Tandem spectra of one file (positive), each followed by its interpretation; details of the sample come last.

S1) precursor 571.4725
55.0550: 12% = C4H7+, 57.0707: 13% = C4H9+, 67.0550: 11% = C5H7+, 69.0706: 26% = C5H9+, 71.0862: 9% = C5H11+, 79.0548: 12% = C6H7+, 81.0703: 19% = C6H9+, 83.0862: 27% = C6H11+, 85.1017: 6% = C6H13+, 93.0702: 16% = C7H9+, 95.0860: 26% = C7H11+, 97.0652: 4% = C6H9O+, 97.1014: 33% = C7H13+, 105.0703: 5% = C8H9+, 107.0859: 12% = C8H11+, 109.1015: 12% = C8H13+, 111.1170: 17% = C8H15+, 119.0858: 4% = C9H11+, 121.1010: 20% = C9H13+, 131.0857: 5% = C10H11+, 135.1169: 11% = C10H15+, 147.1173: 5% = C11H15+, 149.1326: 4% = C11H17+, 161.1335: 6% = C12H17+, 261.2217: 6% = C18H29O+, 423.2303: 5%, 509.3074: 6%, 571.4714: 100% = C37H63O4+ precursor
Call: Tentative composition C37H63O4+. Retention time: 374 s.

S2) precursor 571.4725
55.0551: 13% = C4H7+, 57.0706: 14% = C4H9+, 67.0550: 14% = C5H7+, 69.0706: 29% = C5H9+, 71.0861: 7% = C5H11+, 79.0549: 11% = C6H7+, 81.0705: 25% = C6H9+, 83.0861: 35% = C6H11+, 85.1015: 4% = C6H13+, 93.0705: 18% = C7H9+, 95.0859: 22% = C7H11+, 95.9649: 4%, 97.1016: 26% = C7H13+, 105.0702: 4% = C8H9+, 107.0859: 15% = C8H11+, 109.1017: 11% = C8H13+, 111.1170: 14% = C8H15+, 119.0859: 8% = C9H11+, 121.1014: 27% = C9H13+, 133.1015: 4% = C10H13+, 135.1166: 11% = C10H15+, 147.1168: 5% = C11H15+, 149.1331: 4% = C11H17+, 161.1320: 7% = C12H17+, 182.8935: 4%, 261.2198: 8%, 509.3075: 6%, 571.4723: 100% = C37H63O4+ precursor
Call: Tentative composition C37H63O4+. Retention time: 375 s.

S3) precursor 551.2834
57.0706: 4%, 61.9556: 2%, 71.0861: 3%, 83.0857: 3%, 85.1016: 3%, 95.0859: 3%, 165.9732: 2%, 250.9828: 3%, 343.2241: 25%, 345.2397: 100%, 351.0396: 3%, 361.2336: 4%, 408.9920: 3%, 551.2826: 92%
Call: Ion formula C29H43O10+; adduct and structure open. This scan alone may not settle the call. Retention time: 375 s.

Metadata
Species: Symphytum officinale
Instrument: Orbitrap Fusion
Study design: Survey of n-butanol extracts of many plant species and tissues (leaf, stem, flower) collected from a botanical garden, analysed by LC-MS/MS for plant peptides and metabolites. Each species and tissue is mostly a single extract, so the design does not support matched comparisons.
Setting: botanical garden, adult live plants
Material: leaf
Dataset: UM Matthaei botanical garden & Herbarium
Keywords: Plant peptides
